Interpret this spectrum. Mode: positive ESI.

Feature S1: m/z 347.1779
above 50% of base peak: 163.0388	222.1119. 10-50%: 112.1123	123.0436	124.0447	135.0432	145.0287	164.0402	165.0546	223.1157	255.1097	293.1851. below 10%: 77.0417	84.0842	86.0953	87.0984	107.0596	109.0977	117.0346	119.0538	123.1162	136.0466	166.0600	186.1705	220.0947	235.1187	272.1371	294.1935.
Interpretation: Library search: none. No confident formula. Small ions: 123.1162 C9H15+, 112.1123 C7H14N+. It comes off at 5.0 min.

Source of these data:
Organism or sample type: Solanum tuberosum
Acquired on: maXis Impact
Preparation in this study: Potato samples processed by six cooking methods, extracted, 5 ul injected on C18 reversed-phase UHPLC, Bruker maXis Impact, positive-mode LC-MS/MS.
Run details: flesh color: White; method: C18 reversed-phase, positive polarity, maXis Impact; strain: Russet Burbank; treatment: raw (unprocessed); material: potato tuber
Title: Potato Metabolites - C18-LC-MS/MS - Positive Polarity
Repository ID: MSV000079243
